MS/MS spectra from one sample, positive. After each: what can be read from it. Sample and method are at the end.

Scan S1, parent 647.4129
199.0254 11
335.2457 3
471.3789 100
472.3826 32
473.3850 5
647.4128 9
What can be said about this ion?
Tentative composition C35H60NaO9+. A better scan would help confirm this. Observed at 417 s.
Fragment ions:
647.4128 = C35H60NaO9+ precursor
471.3789 = C29H52NaO3+
199.0254 = C8H7O6+

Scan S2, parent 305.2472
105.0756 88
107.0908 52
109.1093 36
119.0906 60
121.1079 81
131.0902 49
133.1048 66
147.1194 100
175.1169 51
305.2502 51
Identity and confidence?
Tentative composition C20H33O2+. Much of the strong signal is not assigned to this ion. Observed at 430 s.

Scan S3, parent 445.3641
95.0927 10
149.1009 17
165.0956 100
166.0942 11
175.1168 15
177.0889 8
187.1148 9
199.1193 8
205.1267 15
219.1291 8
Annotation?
Tentative composition C29H49O3+. Much of the strong signal is not assigned to this ion. Observed at 455 s.

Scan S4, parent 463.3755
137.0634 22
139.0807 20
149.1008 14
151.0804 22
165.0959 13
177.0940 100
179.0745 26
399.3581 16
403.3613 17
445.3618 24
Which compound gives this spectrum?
Tentative composition C29H51O4+. A better scan would help confirm this. Much of the strong signal is not assigned to this ion. Observed at 461 s.

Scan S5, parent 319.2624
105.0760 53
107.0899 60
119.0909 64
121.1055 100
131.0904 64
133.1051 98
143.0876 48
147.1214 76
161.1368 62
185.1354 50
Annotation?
Not annotated. Observed at 474 s.

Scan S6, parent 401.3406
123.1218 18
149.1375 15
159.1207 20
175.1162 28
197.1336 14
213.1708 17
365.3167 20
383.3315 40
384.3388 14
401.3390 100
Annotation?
Composition C27H45O2+; not identified further. Much of the strong signal is not assigned to this ion. Observed at 479 s.

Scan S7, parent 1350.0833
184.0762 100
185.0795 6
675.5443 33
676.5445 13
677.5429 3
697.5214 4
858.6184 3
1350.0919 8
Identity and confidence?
Tentative composition C74H151N4O12P2+. Observed at 479 s.

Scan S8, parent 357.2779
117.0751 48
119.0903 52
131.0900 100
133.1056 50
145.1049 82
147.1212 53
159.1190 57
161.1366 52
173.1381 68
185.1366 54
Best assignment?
Tentative composition C24H37O2+. Much of the strong signal is not assigned to this ion. Observed at 480 s.

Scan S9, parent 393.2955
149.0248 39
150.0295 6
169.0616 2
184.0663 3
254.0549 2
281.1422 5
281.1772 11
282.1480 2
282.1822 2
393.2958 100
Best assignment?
Tentative composition C22H42NaO4+. Observed at 488 s.

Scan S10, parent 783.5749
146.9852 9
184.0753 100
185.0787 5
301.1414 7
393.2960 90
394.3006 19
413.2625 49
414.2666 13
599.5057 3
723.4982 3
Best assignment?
Tentatively the lipid PC 36:4 (C44H80NO8P, [M+H]+). What was isolated is the M+1 isotope of that ion. Observed at 491 s.

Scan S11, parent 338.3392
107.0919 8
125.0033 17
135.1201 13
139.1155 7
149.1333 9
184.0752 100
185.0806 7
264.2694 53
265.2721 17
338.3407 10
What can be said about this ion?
Ranked ion formulas (unconfirmed): C22H44NO+ (34% of fragment height). Observed at 494 s.

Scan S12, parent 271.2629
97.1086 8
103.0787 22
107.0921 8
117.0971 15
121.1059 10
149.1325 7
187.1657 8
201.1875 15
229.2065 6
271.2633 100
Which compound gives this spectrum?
Composition C17H35O2+; not identified further. A better scan would help confirm this. Observed at 496 s.

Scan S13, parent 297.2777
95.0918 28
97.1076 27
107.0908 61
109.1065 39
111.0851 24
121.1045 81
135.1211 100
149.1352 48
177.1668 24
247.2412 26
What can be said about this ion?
Tentative composition C19H37O2+. A better scan would help confirm this. Much of the strong signal is not assigned to this ion. Observed at 500 s.

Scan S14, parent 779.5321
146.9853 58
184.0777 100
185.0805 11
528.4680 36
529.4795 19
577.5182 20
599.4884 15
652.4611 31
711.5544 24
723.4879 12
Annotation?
Ion C43H76N2O8P+, likely [M+H-H2O]+ of C43H77N2O9P; structure open. A better scan would help confirm this. Observed at 504 s.
Fragment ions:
146.9853 = C4H4O4P+

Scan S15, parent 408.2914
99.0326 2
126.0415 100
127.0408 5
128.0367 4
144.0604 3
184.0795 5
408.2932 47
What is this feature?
Tentative composition C24H42NO2S+. A better scan would help confirm this. Much of the strong signal is not assigned to this ion. Observed at 507 s.

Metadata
Source given for the study: animalia
Acquired on: maXis
Preparation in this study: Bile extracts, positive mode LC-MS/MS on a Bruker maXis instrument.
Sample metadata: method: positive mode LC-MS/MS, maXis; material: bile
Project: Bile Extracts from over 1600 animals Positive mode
Keywords: Bile Acids, Animals, Bile Salts
Accession: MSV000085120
